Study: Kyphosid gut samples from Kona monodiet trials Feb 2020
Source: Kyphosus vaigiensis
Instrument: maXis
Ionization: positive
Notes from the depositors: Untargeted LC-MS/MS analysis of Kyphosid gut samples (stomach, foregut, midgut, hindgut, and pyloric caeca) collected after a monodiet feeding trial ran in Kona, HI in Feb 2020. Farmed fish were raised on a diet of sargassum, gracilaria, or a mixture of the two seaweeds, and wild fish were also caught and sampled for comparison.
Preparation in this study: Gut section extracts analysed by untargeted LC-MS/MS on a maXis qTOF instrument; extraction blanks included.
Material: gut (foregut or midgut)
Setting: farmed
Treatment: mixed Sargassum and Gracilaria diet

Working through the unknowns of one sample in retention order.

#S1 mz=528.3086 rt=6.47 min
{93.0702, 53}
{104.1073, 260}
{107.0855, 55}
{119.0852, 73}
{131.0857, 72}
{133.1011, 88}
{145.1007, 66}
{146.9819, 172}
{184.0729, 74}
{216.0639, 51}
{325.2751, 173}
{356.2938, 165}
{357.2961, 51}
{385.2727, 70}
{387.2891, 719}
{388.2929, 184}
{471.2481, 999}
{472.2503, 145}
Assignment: The ion is C27H47NO7P+.

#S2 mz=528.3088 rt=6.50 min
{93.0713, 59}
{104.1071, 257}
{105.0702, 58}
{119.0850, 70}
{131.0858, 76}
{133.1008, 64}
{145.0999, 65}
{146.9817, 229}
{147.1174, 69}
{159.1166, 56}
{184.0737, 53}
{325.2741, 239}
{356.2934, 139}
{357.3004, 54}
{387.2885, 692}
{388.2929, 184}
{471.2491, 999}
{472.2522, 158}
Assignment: Ion formula probably C27H47NO7P+.

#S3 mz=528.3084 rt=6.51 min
{91.0545, 109} "C7H7+"
{93.0696, 85} "C7H9+"
{95.0859, 72} "C7H11+"
{104.1073, 255} "C5H14NO+"
{105.0694, 72} "C8H9+"
{119.0858, 108} "C9H11+"
{131.0855, 85} "C10H11+"
{133.1010, 64} "C10H13+"
{145.1013, 65} "C11H13+"
{146.9821, 301}
{184.0730, 96} "C5H15NO4P+"
{325.2741, 315} "C20H37O3+"
{326.2786, 61}
{356.2945, 126} "C24H38NO+ (loss of C3H9O6P)"
{387.2891, 999} "C25H39O3+ (loss of C2H8NO4P)"
{388.2926, 289}
{471.2479, 976}
{472.2518, 183}
Assignment: Ion formula probably C27H47NO7P+.

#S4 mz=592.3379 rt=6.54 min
{86.0969, 39}
{104.1073, 309} "C5H14NO+"
{146.9816, 256} "C2H5NaO4P+"
{207.9978, 58} "C3H8NNaO6P+"
{387.2897, 85} "C25H39O3+"
{388.2928, 24}
{409.2705, 40}
{489.2377, 24}
{531.2480, 44}
{533.2640, 999} "C27H43NaO7P+ (loss of C3H9N)"
{534.2667, 339}
{535.2694, 53}
{592.3372, 162} "precursor"
Assignment: Tentatively the lipid LPC 22:5 (C30H52NO7P, [M+Na]+).

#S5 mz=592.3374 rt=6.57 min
{86.0971, 50} "C5H12N+"
{104.1071, 319} "C5H14NO+"
{105.1101, 24}
{146.9817, 323} "C2H5NaO4P+"
{207.9974, 76} "C3H8NNaO6P+"
{387.2881, 127} "C23H40NaO3+"
{388.2910, 38}
{409.2721, 67}
{489.2380, 27}
{505.2332, 21}
{531.2498, 66}
{533.2634, 999} "C27H43NaO7P+ (loss of C3H9N)"
{534.2667, 304}
{535.2696, 66}
{592.3366, 156} "precursor"
Assignment: Tentatively the lipid LPC 22:5 (C30H52NO7P, [M+Na]+).

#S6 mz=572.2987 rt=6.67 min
{86.0971, 45} "C5H12N+"
{88.0399, 52} "C3H6NO2+"
{98.9844, 71} "H4O4P+"
{104.1072, 238} "C5H14NO+"
{106.0499, 33}
{119.0854, 36}
{124.9998, 56} "C2H6O4P+"
{131.0857, 44} "C10H11+"
{145.1011, 42} "C11H13+"
{159.1166, 33}
{173.0211, 88} "C3H10O6P+"
{184.0732, 999} "C5H15NO4P+"
{185.0766, 63}
{313.2533, 33}
{387.2892, 279} "C25H39O3+ (loss of C3H8NO6P)"
{388.2931, 86}
{552.3444, 42}
{570.3555, 151}
Assignment: Tentatively the lipid LPS 22:5 (C28H46NO9P, [M+H]+).

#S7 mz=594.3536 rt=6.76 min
{86.0966, 67} "C5H12N+"
{104.1069, 73} "C5H14NO+"
{146.9818, 999} "C2H5NaO4P+"
{164.9926, 62} "C2H7NaO5P+"
{184.0735, 110}
{207.9973, 38}
{387.2899, 41} "C25H39O3+"
{389.3063, 444} "C25H41O3+"
{390.3092, 125}
{411.2867, 169}
{412.2901, 48}
{507.2479, 90} "C25H41NaO7P+ (loss of C5H13N)"
{533.2643, 187}
{534.2681, 54}
{535.2795, 725} "C27H45NaO7P+ (loss of C3H9N)"
{536.2814, 203}
{537.2853, 41}
{594.3506, 281} "precursor"
Assignment: Likely the lipid LPC 22:4 (C30H54NO7P, [M+Na]+).

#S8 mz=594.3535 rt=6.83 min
{86.0971, 46} "C5H12N+"
{104.1072, 277} "C5H14NO+"
{146.9817, 210} "C2H5NaO4P+"
{207.9974, 44} "C3H8NNaO6P+"
{389.3055, 77} "C25H41O3+"
{390.3092, 22}
{411.2881, 27}
{491.2523, 27}
{535.2795, 999} "C27H45NaO7P+ (loss of C3H9N)"
{536.2834, 308}
{537.2862, 58}
{594.3530, 152} "precursor"
Assignment: Tentatively the lipid LPC 22:4 (C30H54NO7P, [M+Na]+).

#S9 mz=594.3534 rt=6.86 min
{104.1068, 279} "C5H14NO+"
{120.9660, 69}
{146.9817, 307} "C2H5NaO4P+"
{176.9921, 44} "C3H7NaO5P+"
{184.0730, 130}
{207.9980, 424} "C3H8NNaO6P+"
{265.0079, 52}
{283.0192, 140}
{313.2732, 117} "C19H37O3+"
{389.3056, 278} "C25H41O3+"
{390.3104, 63}
{411.2851, 62}
{415.2203, 97}
{533.2656, 53}
{535.2791, 999} "C27H45NaO7P+ (loss of C3H9N)"
{536.2820, 352}
{537.2854, 48}
{594.3532, 191} "precursor"
Assignment: Tentatively the lipid LPC 22:4 (C30H54NO7P, [M+Na]+).

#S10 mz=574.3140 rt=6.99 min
{88.0399, 164} "C3H6NO2+"
{95.0856, 87} "C7H11+"
{98.9843, 183} "H4O4P+"
{104.1072, 209} "C5H14NO+"
{105.0701, 77} "C8H9+"
{106.0503, 98} "C3H8NO3+"
{119.0856, 91} "C9H11+"
{121.1008, 88} "C9H13+"
{133.1012, 94} "C10H13+"
{155.0103, 110} "C3H8O5P+"
{173.0206, 303} "C3H10O6P+"
{184.0732, 982} "C5H15NO4P+"
{203.1793, 77} "C15H23+"
{315.2681, 154} "C22H35O+"
{389.3048, 999} "C25H41O3+ (loss of C3H8NO6P)"
{390.3084, 298}
{402.3003, 84} "C25H40NO3+ (loss of C3H9O6P)"
{572.3693, 142}
Assignment: Tentatively the lipid LPS 22:4 (C28H48NO9P, [M+H]+).

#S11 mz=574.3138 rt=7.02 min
{88.0402, 100} "C3H6NO2+"
{98.9845, 132} "H4O4P+"
{104.1073, 165} "C5H14NO+"
{106.0497, 60} "C3H8NO3+"
{119.0857, 63} "C9H11+"
{121.1014, 54} "C9H13+"
{124.9996, 52} "C2H6O4P+"
{133.1007, 62} "C10H13+"
{155.0100, 63} "C3H8O5P+"
{173.0207, 215} "C3H10O6P+"
{184.0732, 999} "C5H15NO4P+"
{185.0760, 70}
{203.1797, 57} "C15H23+"
{315.2682, 109} "C22H35O+"
{389.3050, 675} "C25H41O3+ (loss of C3H8NO6P)"
{390.3083, 163}
{402.3000, 61} "C25H40NO3+ (loss of C3H9O6P)"
{572.3686, 134}
Assignment: Tentatively the lipid LPS 22:4 (C28H48NO9P, [M+H]+).

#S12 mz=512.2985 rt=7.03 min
{88.0394, 46} "C3H6NO2+"
{98.9847, 77} "H4O4P+"
{104.1073, 212} "C5H14NO+"
{109.1019, 37}
{124.9990, 45} "C2H6O4P+"
{155.0107, 174} "C3H8O5P+"
{173.0219, 91} "C3H10O6P+"
{184.0731, 951} "C5H15NO4P+"
{185.0761, 76}
{253.2534, 37}
{258.1120, 29}
{327.2898, 999} "C20H39O3+ (loss of C3H8NO6P)"
{328.2924, 197}
{329.2985, 27}
{340.2832, 106}
{407.2558, 35}
{492.3444, 46}
{510.3550, 148}
Assignment: Likely the lipid LPS 17:0 (C23H46NO9P, [M+H]+).

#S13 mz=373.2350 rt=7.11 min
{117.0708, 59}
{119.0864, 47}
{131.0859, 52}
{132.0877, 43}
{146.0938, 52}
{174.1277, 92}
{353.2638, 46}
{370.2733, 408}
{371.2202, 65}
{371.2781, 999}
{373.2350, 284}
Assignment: Ion formula probably C21H34NaO4+. This scan alone may not settle the call. Much of the strong signal is not assigned to this ion.

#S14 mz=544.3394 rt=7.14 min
{104.1073, 269} "C5H14NO+"
{125.0014, 45}
{146.9828, 129}
{184.0735, 999} "C5H15NO4P+"
{185.0766, 63}
{207.9980, 38}
{258.1087, 24}
{339.2897, 42} "C21H39O3+"
{341.3040, 92}
{342.3071, 25}
{459.2481, 39}
{485.2658, 111} "C25H42O7P+ (loss of C3H9N)"
{486.2676, 36}
{487.2800, 199}
{488.2822, 32}
{541.3313, 28}
{542.3256, 25}
{544.3410, 78} "precursor"
Assignment: Likely the lipid LPC 20:4 (C28H50NO7P, [M+H]+).

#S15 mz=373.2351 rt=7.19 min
{91.0552, 95} "C7H7+"
{95.0848, 118} "C7H11+"
{105.0713, 220}
{107.0860, 118} "C8H11+"
{119.0861, 153} "C9H11+"
{131.0851, 241} "C10H11+"
{133.1008, 117} "C10H13+"
{135.1161, 176} "C10H15+"
{147.1165, 199} "C11H15+"
{159.1152, 128}
{161.1333, 166} "C12H17+"
{175.1467, 97}
{188.1524, 91}
{201.1634, 120} "C15H21+ (loss of C6H13NaO4)"
{215.1808, 141}
{370.2727, 316}
{371.2766, 545}
{373.2350, 999} "precursor"
Assignment: Likely formula C21H34O4 ([M+Na]+, ion C21H34NaO4+).
Structure candidates for C21H34O4 [M+Na]+, most likely first: Tetrahydrocorticosterone, CC12CC(O)C3C(CCC4CC(O)CCC43C)C1CCC2C(=O)CO, p=0.47; not listed, p=0.53

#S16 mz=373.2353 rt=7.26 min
{95.0857, 388} "C7H11+"
{105.0691, 213} "C8H9+"
{107.0857, 267} "C8H11+"
{109.1009, 275} "C8H13+"
{119.0847, 368} "C9H11+"
{121.0998, 325}
{131.0853, 234} "C10H11+"
{133.1009, 477} "C10H13+"
{135.1163, 304} "C10H15+"
{145.1006, 375} "C11H13+"
{147.1159, 467} "C11H15+"
{149.1325, 355} "C11H17+"
{159.1187, 309}
{161.1327, 498} "C12H17+"
{201.1631, 310} "C15H21+ (loss of C6H13NaO4)"
{215.1804, 431} "C16H23+ (loss of C5H11NaO4)"
{371.2862, 258}
{373.2357, 999} "precursor"
Assignment: Likely formula C21H34O4 ([M+Na]+, ion C21H34NaO4+).
Structure candidates for C21H34O4 [M+Na]+, most likely first: Tetrahydrocorticosterone, CC12CC(O)C3C(CCC4CC(O)CCC43C)C1CCC2C(=O)CO, p=0.28; 3,16,17-trihydroxy-17-acetyl-androstane, CC(=O)C1(O)C(O)CC2C3CCC4CC(O)CCC4(C)C3CCC21C, p=0.07; COC(=O)C1CC(O)C2C3CCC4CC(O)CCC4(C)C3CCC12C, p=0.06; COC(=O)C1CCC2C3CCC4CC(O)CCC4(C)C3CC(O)C12C, p=0.05; not listed, p=0.54

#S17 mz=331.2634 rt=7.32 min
{79.0550, 167} "C6H7+"
{81.0700, 130} "C6H9+"
{91.0546, 703} "C7H7+"
{93.0708, 318} "C7H9+"
{95.0863, 263} "C7H11+"
{105.0700, 999} "C8H9+"
{107.0855, 188} "C8H11+"
{109.1014, 139} "C8H13+"
{117.0707, 187} "C9H9+"
{119.0855, 657} "C9H11+"
{121.1012, 253} "C9H13+"
{131.0847, 533} "C10H11+"
{133.1012, 515} "C10H13+ (loss of C12H22O2)"
{145.1008, 306} "C11H13+ (loss of C11H22O2)"
{147.1175, 273} "C11H15+ (loss of C11H20O2)"
{161.1320, 199} "C12H17+ (loss of C10H18O2)"
{189.1643, 134} "C14H21+ (loss of C8H14O2)"
{331.2615, 261} "precursor"
Assignment: Likely formula C22H34O2 ([M+H]+, ion C22H35O2+). Likely class: Fatty Acyls.

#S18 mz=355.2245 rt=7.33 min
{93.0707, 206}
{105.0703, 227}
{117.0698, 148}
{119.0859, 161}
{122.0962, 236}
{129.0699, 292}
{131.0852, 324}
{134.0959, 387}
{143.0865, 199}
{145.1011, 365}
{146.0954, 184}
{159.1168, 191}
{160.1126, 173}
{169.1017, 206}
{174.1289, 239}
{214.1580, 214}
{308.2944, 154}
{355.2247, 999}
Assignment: Ion formula probably C21H32NaO3+. This ion alone may not settle the call.

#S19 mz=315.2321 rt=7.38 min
{91.0546, 477} "C7H7+"
{93.0706, 269} "C7H9+"
{105.0695, 685} "C8H9+"
{107.0856, 207} "C8H11+"
{117.0696, 662} "C9H9+ (loss of C12H22O2)"
{119.0856, 465} "C9H11+ (loss of C12H20O2)"
{129.0694, 257} "C10H9+ (loss of C11H22O2)"
{131.0855, 999} "C10H11+ (loss of C11H20O2)"
{133.1011, 700} "C10H13+ (loss of C11H18O2)"
{143.0851, 308} "C11H11+ (loss of C10H20O2)"
{145.1012, 768} "C11H13+ (loss of C10H18O2)"
{147.1165, 309} "C11H15+ (loss of C10H16O2)"
{157.1010, 247} "C12H13+ (loss of C9H18O2)"
{159.1171, 685} "C12H15+ (loss of C9H16O2)"
{171.1173, 328} "C13H15+ (loss of C8H16O2)"
{173.1326, 432} "C13H17+ (loss of C8H14O2)"
{185.1327, 263} "C14H17+ (loss of C7H14O2)"
{315.2315, 232} "precursor"
Assignment: Tentatively the lipid FA 20:5;O methyl ester (C21H32O3, [M+H-H2O]+).

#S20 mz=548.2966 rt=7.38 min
{104.1073, 86} "C5H14NO+"
{120.9661, 125}
{176.9920, 73} "C3H7NaO5P+"
{184.0729, 191}
{195.0027, 168} "C3H9NaO6P+"
{207.9979, 267} "C3H8NNaO6P+"
{282.0345, 33}
{341.3054, 635} "C21H41O3+"
{342.3081, 153}
{381.2968, 63} "C21H42NaO4+ (loss of C3H6NO5P)"
{443.2528, 287} "C21H41NaO6P+ (loss of C3H7NO3)"
{444.2556, 67}
{461.2642, 999} "C21H43NaO7P+ (loss of C3H5NO2)"
{462.2677, 235}
{463.2703, 40}
{487.2793, 160} "C23H45NaO7P+ (loss of CH3NO2)"
{488.2827, 39}
{548.2953, 290} "precursor"
Assignment: Tentatively the lipid LPS 18:0 (C24H48NO9P, [M+Na]+).

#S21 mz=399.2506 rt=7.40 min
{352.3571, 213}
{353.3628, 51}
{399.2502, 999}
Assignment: The ion is C23H36NaO4+. This ion alone may not settle the call.

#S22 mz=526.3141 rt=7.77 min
{86.0966, 29}
{88.0406, 49}
{95.0859, 35}
{98.9850, 71} "H4O4P+"
{104.1070, 270} "C5H14NO+"
{124.9992, 30}
{155.0089, 153}
{173.0220, 134} "C3H10O6P+"
{184.0730, 886} "C5H15NO4P+"
{185.0781, 40}
{267.2671, 39}
{341.3049, 999} "C21H41O3+ (loss of C3H8NO6P)"
{342.3098, 224}
{343.3160, 29}
{354.3007, 126} "C21H40NO3+ (loss of C3H9O6P)"
{355.3021, 30}
{506.3625, 36}
{524.3717, 158}
Assignment: Tentatively the lipid LPS 18:0 (C24H48NO9P, [M+H]+).

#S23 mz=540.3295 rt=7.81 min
{88.0400, 70} "C3H6NO2+"
{95.0862, 48} "C7H11+"
{98.9840, 63} "H4O4P+"
{104.1069, 87} "C5H14NO+"
{106.0502, 43} "C3H8NO3+"
{109.1005, 27}
{155.0103, 184} "C3H8O5P+"
{173.0213, 97} "C3H10O6P+"
{184.0735, 262} "C5H15NO4P+"
{281.2832, 30}
{355.3210, 999} "C22H43O3+ (loss of C3H8NO6P)"
{356.3243, 258}
{357.3237, 42}
{365.3047, 43} "C23H41O3+ (loss of C2H10NO6P)"
{368.3147, 153}
{369.3190, 33}
{435.2868, 57} "C22H44O6P+ (loss of C3H7NO3)"
{480.2518, 35}
Assignment: Likely the lipid LPS 19:0 (C25H50NO9P, [M+H]+).

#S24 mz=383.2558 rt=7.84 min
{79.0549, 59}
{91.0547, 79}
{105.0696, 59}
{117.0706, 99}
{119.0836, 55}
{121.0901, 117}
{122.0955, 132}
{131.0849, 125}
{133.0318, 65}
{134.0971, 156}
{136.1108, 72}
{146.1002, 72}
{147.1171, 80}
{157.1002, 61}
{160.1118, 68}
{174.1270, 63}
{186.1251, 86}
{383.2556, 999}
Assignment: Ion formula probably C18H40O6P+. This scan alone may not settle the call.

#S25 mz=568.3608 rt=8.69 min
{86.0981, 31}
{88.0400, 76} "C3H6NO2+"
{98.9851, 50} "H4O4P+"
{155.0104, 196} "C3H8O5P+"
{173.0212, 133} "C3H10O6P+"
{184.0727, 237} "C5H15NO4P+"
{300.2895, 42} "C18H38NO2+"
{309.3128, 59}
{322.3515, 31}
{383.3519, 999} "C24H47O3+ (loss of C3H8NO6P)"
{384.3566, 275}
{385.3606, 35}
{396.3424, 113}
{397.3549, 31}
{463.3176, 36}
{464.3245, 34}
{507.2532, 40}
{566.4184, 68}
Assignment: Tentatively the lipid LPS 21:0 (C27H54NO9P, [M+H]+).
